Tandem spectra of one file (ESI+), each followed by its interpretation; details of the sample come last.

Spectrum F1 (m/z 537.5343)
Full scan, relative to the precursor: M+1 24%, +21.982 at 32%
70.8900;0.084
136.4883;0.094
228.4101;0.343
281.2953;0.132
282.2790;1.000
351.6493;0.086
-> Ion C34H69N2O2+, likely [M+H]+ of C34H68N2O2; structure open. Class: Fatty Acyls. Eluted at 18.3 min. Collision energy 50.
Candidates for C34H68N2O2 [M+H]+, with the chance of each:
- N-[2-(hexadecanoylamino)ethyl]hexadecanamide, CCCCCCCCCCCCCCCC(=O)NCCNC(=O)CCCCCCCCCCCCCCC 0.22
- 2-hexyl-N-[2-(2-hexyldecanoylamino)ethyl]decanamide, CCCCCCCCC(CCCCCC)C(=O)NCCNC(=O)C(CCCCCC)CCCCCCCC 0.06
- something else 0.72
Peak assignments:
- 281.2953 C18H37N2+
- 282.2790 C18H36NO+

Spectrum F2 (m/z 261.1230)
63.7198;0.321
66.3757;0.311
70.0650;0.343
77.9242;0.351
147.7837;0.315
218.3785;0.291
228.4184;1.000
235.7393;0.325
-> Ion formula probably C14H17N2O3+. Much of the strong signal is not assigned to this ion. The spectrum may be mixed. Eluted at 18.3 min. Collision energy 50.

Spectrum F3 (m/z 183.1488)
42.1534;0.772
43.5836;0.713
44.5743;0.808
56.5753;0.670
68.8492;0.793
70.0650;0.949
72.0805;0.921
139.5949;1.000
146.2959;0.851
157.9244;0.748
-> Ion C10H19N2O+, likely [M+H]+ of C10H18N2O; structure open. Much of the strong signal is not assigned to this ion. The spectrum may be mixed. Eluted at 18.3 min. Collision energy 50.

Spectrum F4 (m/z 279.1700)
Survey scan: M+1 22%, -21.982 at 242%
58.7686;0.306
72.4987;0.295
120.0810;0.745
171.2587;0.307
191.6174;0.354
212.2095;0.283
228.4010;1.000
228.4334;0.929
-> The ion is C15H23N2O3+. A better scan would help confirm this. Much of the strong signal is not assigned to this ion. Eluted at 18.3 min. Collision energy 50.

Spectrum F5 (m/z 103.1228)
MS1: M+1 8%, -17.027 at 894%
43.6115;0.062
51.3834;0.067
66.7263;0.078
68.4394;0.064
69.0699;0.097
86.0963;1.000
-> [M+H]+ of C5H14N2: Cadaverine, NCCCCCN. Class: Organonitrogen compounds. Eluted at 18.3 min. Collision energy 50.
Candidates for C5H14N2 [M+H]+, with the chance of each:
- Cadaverine, NCCCCCN 0.91
- something else 0.09
Peak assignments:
- 86.0963 C5H12N+ (loss of NH3)

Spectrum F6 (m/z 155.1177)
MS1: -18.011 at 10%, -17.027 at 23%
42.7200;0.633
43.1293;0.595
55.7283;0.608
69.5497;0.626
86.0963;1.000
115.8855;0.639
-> The ion is C8H15N2O+. A better scan would help confirm this. Much of the strong signal is not assigned to this ion. Eluted at 18.3 min. Collision energy 50.

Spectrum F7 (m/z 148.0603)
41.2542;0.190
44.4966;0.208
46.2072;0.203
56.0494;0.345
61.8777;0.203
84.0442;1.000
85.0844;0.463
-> Tentatively glutamic acid, NC(CCC(=O)O)C(=O)O (C5H9NO4, [M+H]+). Class: Carboxylic acids and derivatives. The spectrum may be mixed. Eluted at 18.3 min. Collision energy 50.
Candidates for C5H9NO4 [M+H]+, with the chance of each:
- glutamic acid, NC(CCC(=O)O)C(=O)O 0.63
- something else 0.37
Peak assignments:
- 56.0494 C3H6N+ (loss of C2H4O4)
- 84.0442 C4H6NO+ (loss of CH2O2 + H2O)

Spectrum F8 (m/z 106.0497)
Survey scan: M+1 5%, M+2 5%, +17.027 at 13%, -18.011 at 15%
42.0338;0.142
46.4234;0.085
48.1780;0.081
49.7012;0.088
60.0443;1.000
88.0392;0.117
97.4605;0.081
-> Likely SERINE, NC(CO)C(=O)O (C3H7NO3, [M+H]+). Class: Carboxylic acids and derivatives. Eluted at 18.3 min. Collision energy 50.
Candidates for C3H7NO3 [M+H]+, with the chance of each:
- SERINE, NC(CO)C(=O)O 0.72
- something else 0.28
Peak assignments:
- 42.0338 C2H4N+ (loss of CH2O2 + H2O)
- 60.0443 C2H6NO+ (loss of CH2O2)
- 88.0392 C3H6NO2+ (loss of H2O)

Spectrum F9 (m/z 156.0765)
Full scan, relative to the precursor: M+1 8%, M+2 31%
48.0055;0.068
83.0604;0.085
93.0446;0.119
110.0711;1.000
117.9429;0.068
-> Ion C6H10N3O2+, likely [M+H]+ of C6H9N3O2; structure open. Eluted at 18.3 min. Collision energy 50.
Candidates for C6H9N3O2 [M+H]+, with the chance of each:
- histidine, NC(Cc1c[nH]cn1)C(=O)O 0.37
- something else 0.63
Peak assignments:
- 83.0604 C4H7N2+ (loss of C2H3NO2)
- 93.0446 C5H5N2+ (loss of CH5NO2)
- 110.0711 C5H8N3+ (loss of CH2O2)

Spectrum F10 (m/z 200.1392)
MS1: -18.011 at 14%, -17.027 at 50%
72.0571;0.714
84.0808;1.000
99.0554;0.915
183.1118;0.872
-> Ion C9H18N3O2+, likely [M+H]+ of C9H17N3O2; structure open. Eluted at 18.3 min. Collision energy 50.
Peak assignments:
- 84.0808 C5H10N+ (loss of C4H8N2O2)
- 99.0554 C4H7N2O+ (loss of C5H11NO)
- 183.1118 C9H15N2O2+ (loss of NH3)

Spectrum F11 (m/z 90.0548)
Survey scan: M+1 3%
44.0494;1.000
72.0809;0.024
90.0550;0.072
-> Tentatively Alanine, CC(N)C(=O)O (C3H7NO2, [M+H]+). Class: Carboxylic acids and derivatives. Eluted at 18.3 min. Collision energy 50.
Candidates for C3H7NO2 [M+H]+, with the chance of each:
- Alanine, CC(N)C(=O)O 0.51
- Sarcosine, CNCC(=O)O 0.13
- something else 0.36
Peak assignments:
- 44.0494 C2H6N+ (loss of CH2O2)
- 90.0550 precursor

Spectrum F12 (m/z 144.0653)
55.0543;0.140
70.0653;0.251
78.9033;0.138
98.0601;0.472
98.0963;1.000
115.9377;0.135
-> Ion C6H10NO3+, likely [M+H]+ of C6H9NO3; structure open. Much of the strong signal is not assigned to this ion. The spectrum may be mixed. Eluted at 18.3 min. Collision energy 50.

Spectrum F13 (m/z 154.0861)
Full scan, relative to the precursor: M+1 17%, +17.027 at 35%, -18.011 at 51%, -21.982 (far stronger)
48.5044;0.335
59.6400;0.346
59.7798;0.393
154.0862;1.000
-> The ion is C8H12NO2+. A better scan would help confirm this. Much of the strong signal is not assigned to this ion. Eluted at 18.3 min. Collision energy 50.

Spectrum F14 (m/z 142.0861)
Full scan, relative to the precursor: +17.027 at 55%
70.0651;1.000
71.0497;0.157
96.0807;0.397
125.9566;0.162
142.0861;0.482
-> Ion C7H12NO2+, likely [M+H]+ of C7H11NO2; structure open. Eluted at 18.3 min. Collision energy 50.
Peak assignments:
- 70.0651 C4H8N+ (loss of C3H4O2)
- 71.0497 C4H7O+ (loss of C3H5NO)
- 96.0807 C6H10N+ (loss of CH2O2)
- 142.0861 precursor

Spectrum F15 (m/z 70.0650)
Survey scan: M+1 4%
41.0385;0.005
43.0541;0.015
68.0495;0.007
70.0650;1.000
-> The ion is C4H8N+. Eluted at 18.3 min. Collision energy 50.
Peak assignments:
- 41.0385 C3H5+ (loss of CH3N)
- 43.0541 C3H7+ (loss of HCN)
- 70.0650 precursor

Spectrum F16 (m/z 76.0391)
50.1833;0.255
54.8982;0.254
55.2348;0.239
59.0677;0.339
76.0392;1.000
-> Ion formula probably C2H6NO2+. A better scan would help confirm this. Eluted at 18.3 min. Collision energy 50.

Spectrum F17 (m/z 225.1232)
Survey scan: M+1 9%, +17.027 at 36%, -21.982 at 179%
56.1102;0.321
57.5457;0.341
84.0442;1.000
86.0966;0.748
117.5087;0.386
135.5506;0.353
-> The ion is C11H17N2O3+. Eluted at 18.3 min. Collision energy 50.
Peak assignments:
- 84.0442 C4H6NO+ (loss of C7H11NO2)
- 86.0966 C5H12N+ (loss of C6H5NO3)

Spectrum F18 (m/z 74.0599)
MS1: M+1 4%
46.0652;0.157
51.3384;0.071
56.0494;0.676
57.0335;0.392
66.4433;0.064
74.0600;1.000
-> Ion C3H8NO+, likely [M+H]+ of C3H7NO; structure open. Eluted at 18.3 min. Collision energy 50.
Candidates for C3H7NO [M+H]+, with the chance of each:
- Aminoacetone, CC(=O)CN 0.39
- Propanamide, CCC(N)=O 0.09
- 2-aminoprop-2-en-1-ol, C=C(N)CO 0.03
- something else 0.49
Peak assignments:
- 46.0652 C2H8N+ (loss of CO)
- 56.0494 C3H6N+ (loss of H2O)
- 57.0335 C3H5O+ (loss of NH3)
- 74.0600 precursor

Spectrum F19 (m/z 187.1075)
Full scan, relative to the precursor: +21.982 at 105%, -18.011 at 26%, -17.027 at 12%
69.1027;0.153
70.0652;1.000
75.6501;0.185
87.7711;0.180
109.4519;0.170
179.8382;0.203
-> The ion is C8H15N2O3+. Eluted at 18.3 min. Collision energy 50.
Candidates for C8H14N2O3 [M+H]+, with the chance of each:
- Alanyl-proline, CC(N)C(=O)N1CCCC1C(=O)O 0.11
- Methyl prolylglycinate, COC(=O)CNC(=O)C1CCCN1 0.07
- something else 0.82
Peak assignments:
- 70.0652 C4H8N+ (loss of C4H7NO3)

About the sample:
Source: Escherichia coli
Mass spectrometer: Thermo Orbitrap Exploris 240
Sample metadata: strain: clinical isolate; material: culture supernatant; treatment: untreated growth control; time: 2 h; sample source: E coli bacteria medium supernatant; timepoint: 2h
Dataset: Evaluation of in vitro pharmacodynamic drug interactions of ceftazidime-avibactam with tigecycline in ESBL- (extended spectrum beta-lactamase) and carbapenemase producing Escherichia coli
